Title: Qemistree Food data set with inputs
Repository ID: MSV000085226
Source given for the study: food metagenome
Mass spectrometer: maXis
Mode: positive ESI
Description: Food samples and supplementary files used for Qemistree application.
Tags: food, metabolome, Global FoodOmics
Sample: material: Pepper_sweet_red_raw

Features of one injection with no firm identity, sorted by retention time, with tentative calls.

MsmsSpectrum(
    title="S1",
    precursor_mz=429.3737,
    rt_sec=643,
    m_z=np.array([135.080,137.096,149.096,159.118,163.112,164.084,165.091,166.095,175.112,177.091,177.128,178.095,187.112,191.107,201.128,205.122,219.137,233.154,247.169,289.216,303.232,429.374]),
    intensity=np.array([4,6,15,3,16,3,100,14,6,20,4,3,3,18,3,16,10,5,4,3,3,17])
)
Fragment formulas: 191.107 C12H15O2+, 177.091 C11H13O2+, 165.091 C10H13O2+. C29H49O2+; most likely C29H48O2 as [M+H]+. No structure assigned. Likely class: Prenol lipids.
Candidates for C29H48O2 [M+H]+, with the chance of each: 0.30 C=C(C)CCCC(C)CCCC(C)CCCC1(C)CCc2c(C)c(O)c(C)c(C)c2O1 | 0.03 C=C(C)C(CCC(C)CCCC(C)C)CCC1(C)CCc2c(C)c(O)c(C)c(C)c2O1 | 0.67 something else

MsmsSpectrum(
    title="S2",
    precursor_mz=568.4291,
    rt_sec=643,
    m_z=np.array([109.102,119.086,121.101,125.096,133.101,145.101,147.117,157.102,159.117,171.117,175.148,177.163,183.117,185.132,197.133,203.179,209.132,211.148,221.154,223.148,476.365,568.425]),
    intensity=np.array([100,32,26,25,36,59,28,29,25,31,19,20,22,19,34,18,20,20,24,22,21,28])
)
By mass alone: 171.117 C13H15+, 157.102 C12H13+, 147.117 C11H15+, 145.101 C11H13+, 133.101 C10H13+, 121.101 C9H13+, 119.086 C9H11+, 109.102 C8H13+. Ranked ion formulas (unconfirmed): C36H59NO2P+, score 0.11.

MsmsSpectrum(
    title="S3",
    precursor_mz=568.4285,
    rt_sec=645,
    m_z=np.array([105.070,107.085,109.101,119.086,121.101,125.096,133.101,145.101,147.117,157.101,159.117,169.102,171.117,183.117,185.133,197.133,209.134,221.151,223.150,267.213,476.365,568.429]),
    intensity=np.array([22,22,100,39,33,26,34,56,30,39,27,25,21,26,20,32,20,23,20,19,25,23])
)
By mass alone: 159.117 C12H15+, 157.101 C12H13+, 147.117 C11H15+, 145.101 C11H13+, 133.101 C10H13+, 121.101 C9H13+, 119.086 C9H11+, 109.101 C8H13+.

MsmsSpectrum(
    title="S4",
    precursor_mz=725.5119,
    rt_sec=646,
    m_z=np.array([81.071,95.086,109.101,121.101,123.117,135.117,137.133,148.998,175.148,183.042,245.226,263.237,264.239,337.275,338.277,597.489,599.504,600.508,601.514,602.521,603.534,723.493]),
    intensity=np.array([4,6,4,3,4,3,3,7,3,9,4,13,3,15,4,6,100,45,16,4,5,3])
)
C41H74O8P+; most likely C41H73O8P as [M+H]+. No structure assigned.
Candidates for C41H73O8P [M+H]+, with the chance of each: 0.30 CCCCCC=CCC=CCCCCCCCC(=O)OCC(COP(=O)(O)OCC)OC(=O)CCCCCCCC=CCC=CCCCCC | 0.09 CCC=CCC=CCC=CCCCCCCCCCC(=O)OC(COC(=O)CCCCCCCC=CCCCCCC)COP(=O)(O)OCC | 0.61 something else

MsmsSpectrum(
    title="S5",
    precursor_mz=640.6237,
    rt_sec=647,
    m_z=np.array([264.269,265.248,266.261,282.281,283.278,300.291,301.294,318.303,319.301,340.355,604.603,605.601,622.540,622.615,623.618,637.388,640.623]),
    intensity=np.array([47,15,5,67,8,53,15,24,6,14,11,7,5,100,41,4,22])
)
Precursor loses H2O to 622.615, 2 H2O to 604.603. Main product ions: 622.615 C40H80NO3+, 300.291 C18H38NO2+, 282.281 C18H36NO+, 264.269 C18H34N+. Likely the lipid Cer 40:0;O3 (C40H81NO4, [M+H]+).

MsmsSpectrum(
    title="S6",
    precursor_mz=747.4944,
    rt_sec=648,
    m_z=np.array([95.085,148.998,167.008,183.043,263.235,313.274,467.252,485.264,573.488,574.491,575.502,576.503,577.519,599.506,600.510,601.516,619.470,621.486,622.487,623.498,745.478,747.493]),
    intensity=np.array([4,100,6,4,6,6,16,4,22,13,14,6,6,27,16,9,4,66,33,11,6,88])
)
[M+Na]+ of C41H73O8P; a weak lead is CCCCCC=CCC=CCCCCCCCC(=O)OCC(COP(=O)(O)OCC)OC(=O)CCCCCCCC=CCC=CCCCCC or something close to it. Likely class: Glycerophospholipids.
Candidates for C41H73O8P [M+Na]+, with the chance of each: 0.51 CCCCCC=CCC=CCCCCCCCC(=O)OCC(COP(=O)(O)OCC)OC(=O)CCCCCCCC=CCC=CCCCCC | 0.07 CCCC=CCC=CCCCCCCCC(=O)OCC(COP(=O)(O)OCC)OC(=O)CCCCCCCCCC=CCC=CCCCCC | 0.03 CCCCC=CCC=CCCCCCCCC(=O)OCC(COP(=O)(O)OCC)OC(=O)CCCCCCCC=CCC=CCCCCCC | 0.39 something else

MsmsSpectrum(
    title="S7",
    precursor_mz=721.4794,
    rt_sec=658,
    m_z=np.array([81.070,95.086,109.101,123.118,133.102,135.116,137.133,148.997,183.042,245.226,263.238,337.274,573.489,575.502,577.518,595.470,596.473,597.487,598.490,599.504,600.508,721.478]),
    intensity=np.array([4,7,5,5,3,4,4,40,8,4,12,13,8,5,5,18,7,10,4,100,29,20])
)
Main product ions: 599.504 C37H68NaO4+, 597.487 C37H66NaO4+, 573.489 C37H65O4+, 337.274 C21H37O3+, 263.238 C18H31O+, 148.997 C2H7NaO4P+. C39H71NaO8P+; most likely C39H71O8P as [M+Na]+. No structure assigned. Likely class: Glycerophospholipids.
Candidates for C39H71O8P [M+Na]+, with the chance of each: 0.30 CCC=CCC=CCC=CCCCCCCCC(=O)OC(COC(=O)CCCCCCCCCCCCCCC)COP(=O)(O)OCC | 0.05 CCCCCC=CCCCCCCCC(=O)OCC(COP(=O)(O)OCC)OC(=O)CCCCCCCC=CCC=CCCCCCC | 0.04 CCC=CCC=CCC=CCCCCCCCCCC(=O)OC(COC(=O)CCCCCCCCCCCCC)COP(=O)(O)OCC | 0.61 something else

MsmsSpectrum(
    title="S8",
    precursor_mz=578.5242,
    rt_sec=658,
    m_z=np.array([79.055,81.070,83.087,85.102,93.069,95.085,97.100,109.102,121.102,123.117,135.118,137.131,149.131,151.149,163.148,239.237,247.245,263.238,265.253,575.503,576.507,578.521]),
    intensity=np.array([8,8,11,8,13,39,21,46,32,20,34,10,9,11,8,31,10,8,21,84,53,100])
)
By mass alone: 163.148 C12H19+, 123.117 C9H15+, 121.102 C9H13+, 109.102 C8H13+, 95.085 C7H11+, 81.070 C6H9+.

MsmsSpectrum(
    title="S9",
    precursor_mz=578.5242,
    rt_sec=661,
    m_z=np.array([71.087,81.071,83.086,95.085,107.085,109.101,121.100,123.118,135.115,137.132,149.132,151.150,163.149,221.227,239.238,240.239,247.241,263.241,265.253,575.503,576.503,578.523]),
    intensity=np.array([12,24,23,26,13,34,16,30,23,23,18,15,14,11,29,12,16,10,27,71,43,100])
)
By mass alone: 163.149 C12H19+, 109.101 C8H13+, 83.086 C6H11+.

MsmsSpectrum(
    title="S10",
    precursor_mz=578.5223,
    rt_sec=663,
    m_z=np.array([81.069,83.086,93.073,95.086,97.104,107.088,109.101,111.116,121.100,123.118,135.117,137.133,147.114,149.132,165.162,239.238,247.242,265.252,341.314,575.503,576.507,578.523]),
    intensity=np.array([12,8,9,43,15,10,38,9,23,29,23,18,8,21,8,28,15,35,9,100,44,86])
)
By mass alone: 149.132 C11H17+, 137.133 C10H17+, 135.117 C10H15+, 123.118 C9H15+, 109.101 C8H13+, 95.086 C7H11+, 83.086 C6H11+.

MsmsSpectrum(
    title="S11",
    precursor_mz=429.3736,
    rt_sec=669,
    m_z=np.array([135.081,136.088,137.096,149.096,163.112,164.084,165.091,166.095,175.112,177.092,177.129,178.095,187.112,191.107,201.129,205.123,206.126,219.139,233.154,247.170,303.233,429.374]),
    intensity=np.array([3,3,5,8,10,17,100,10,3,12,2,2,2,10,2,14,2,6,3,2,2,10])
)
Fragments: 205.123 C13H17O2+, 191.107 C12H15O2+, 177.092 C11H13O2+, 165.091 C10H13O2+, 163.112 C11H15O+, 149.096 C10H13O+. C29H49O2+; most likely C29H48O2 as [M+H]+. No structure assigned.
Candidates for C29H48O2 [M+H]+, with the chance of each: 0.30 C=C(C)CCCC(C)CCCC(C)CCCC1(C)CCc2c(C)c(O)c(C)c(C)c2O1 | 0.03 C=C(C)C(CCC(C)CCCC(C)C)CCC1(C)CCc2c(C)c(O)c(C)c(C)c2O1 | 0.67 something else

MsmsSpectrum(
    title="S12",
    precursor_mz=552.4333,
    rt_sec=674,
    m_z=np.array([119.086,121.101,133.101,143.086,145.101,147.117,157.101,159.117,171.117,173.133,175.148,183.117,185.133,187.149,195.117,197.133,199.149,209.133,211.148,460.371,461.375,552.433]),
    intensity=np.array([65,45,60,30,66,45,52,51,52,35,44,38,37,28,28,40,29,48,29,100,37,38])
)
By mass alone: 171.117 C13H15+, 159.117 C12H15+, 157.101 C12H13+, 147.117 C11H15+, 145.101 C11H13+, 133.101 C10H13+, 121.101 C9H13+, 119.086 C9H11+.

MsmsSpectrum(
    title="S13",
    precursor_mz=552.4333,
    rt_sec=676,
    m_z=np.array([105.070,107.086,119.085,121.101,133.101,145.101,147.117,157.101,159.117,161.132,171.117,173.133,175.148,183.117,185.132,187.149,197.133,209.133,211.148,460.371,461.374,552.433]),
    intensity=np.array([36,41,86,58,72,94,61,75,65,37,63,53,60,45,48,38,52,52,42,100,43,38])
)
By mass alone: 171.117 C13H15+, 159.117 C12H15+, 157.101 C12H13+, 147.117 C11H15+, 145.101 C11H13+, 133.101 C10H13+, 121.101 C9H13+, 119.085 C9H11+.

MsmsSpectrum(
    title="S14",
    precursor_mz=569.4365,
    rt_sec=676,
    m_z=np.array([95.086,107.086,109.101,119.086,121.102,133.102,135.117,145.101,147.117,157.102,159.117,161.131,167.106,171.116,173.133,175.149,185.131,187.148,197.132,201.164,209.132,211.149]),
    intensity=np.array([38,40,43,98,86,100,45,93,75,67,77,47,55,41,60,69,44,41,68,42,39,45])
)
The ion is C40H57O2+. Likely class: Prenol lipids. A better scan would help confirm this.

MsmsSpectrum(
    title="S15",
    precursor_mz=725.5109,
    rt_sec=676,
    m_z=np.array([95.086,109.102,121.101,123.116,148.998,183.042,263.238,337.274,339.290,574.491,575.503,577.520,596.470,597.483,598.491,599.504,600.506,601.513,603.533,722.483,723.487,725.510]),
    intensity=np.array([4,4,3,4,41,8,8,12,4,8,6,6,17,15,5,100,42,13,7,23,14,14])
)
Main product ions: 599.504 C39H67O4+, 337.274 C21H37O3+. C41H74O8P+; most likely C41H73O8P as [M+H]+. No structure assigned.
Candidates for C41H73O8P [M+H]+, with the chance of each: 0.30 CCCCCC=CCC=CCCCCCCCC(=O)OCC(COP(=O)(O)OCC)OC(=O)CCCCCCCC=CCC=CCCCCC | 0.09 CCC=CCC=CCC=CCCCCCCCCCC(=O)OC(COC(=O)CCCCCCCC=CCCCCCC)COP(=O)(O)OCC | 0.61 something else

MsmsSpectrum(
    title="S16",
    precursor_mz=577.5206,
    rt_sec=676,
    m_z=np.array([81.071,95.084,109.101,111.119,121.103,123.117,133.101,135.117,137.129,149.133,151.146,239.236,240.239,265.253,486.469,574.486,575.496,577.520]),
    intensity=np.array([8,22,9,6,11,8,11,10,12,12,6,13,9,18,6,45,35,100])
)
Assigned ions: 265.253 C18H33O+, 149.133 C11H17+. The ion is C37H69O4+.

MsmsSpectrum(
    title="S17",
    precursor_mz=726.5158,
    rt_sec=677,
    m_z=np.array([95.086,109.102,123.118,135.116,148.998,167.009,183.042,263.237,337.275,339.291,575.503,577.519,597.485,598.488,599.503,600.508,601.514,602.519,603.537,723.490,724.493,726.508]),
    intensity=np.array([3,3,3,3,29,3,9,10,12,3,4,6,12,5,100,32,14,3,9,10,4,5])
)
[M+H]+ of C41H73O8P; a weak lead is CCC=CCC=CCC=CCCCCCC(=O)OC(COC(=O)CCCCCCCCCC=CCCCCCCCC)COP(=O)(O)OCC or something close to it. What was isolated is the M+1 isotope of that ion.

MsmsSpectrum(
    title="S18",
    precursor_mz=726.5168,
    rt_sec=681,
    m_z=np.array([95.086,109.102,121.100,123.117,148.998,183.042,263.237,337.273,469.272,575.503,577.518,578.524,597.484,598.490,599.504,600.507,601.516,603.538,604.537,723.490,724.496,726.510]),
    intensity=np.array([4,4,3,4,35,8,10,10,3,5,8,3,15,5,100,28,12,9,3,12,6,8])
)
The ion is C41H74O8P+. What was isolated is the M+1 isotope of that ion.

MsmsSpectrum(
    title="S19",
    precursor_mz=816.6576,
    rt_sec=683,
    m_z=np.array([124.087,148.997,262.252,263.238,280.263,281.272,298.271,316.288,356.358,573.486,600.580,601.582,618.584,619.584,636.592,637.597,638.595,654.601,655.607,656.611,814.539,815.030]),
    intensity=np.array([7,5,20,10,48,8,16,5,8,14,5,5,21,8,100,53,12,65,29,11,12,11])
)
Precursor loses C6H12O6 to 636.592. A weak lead: HexCer 40:1;O4, C46H89NO10, [M+H]+.

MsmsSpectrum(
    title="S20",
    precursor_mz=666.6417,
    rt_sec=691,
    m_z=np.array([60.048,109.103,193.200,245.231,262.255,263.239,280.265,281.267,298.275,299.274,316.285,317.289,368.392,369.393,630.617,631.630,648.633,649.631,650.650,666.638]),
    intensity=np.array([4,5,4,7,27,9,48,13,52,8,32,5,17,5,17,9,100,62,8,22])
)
Precursor loses H2O to 648.633. Assigned ions: 648.633 C42H82NO3+, 316.285 C18H38NO3+, 299.274 C22H35+, 298.275 C18H36NO2+. A weak lead: Cer 42:1;O3, C42H83NO4, [M+H]+.

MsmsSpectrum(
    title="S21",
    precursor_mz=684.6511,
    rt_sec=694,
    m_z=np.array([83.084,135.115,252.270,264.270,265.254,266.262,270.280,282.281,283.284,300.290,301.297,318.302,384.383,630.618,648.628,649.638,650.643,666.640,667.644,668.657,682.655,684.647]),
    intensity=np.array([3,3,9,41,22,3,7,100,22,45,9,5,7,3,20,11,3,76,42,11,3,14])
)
Precursor loses H2O to 666.640, 2 H2O to 648.628. Fragment formulas: 666.640 C42H84NO4+, 300.290 C18H38NO2+, 282.281 C18H36NO+. A weak lead: Cer 42:0;O4, C42H85NO5, [M+H]+.

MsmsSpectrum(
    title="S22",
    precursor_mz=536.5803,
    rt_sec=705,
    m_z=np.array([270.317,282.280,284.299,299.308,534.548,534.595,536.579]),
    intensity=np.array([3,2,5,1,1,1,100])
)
Ion formula probably C36H74NO+. A better scan would help confirm this.
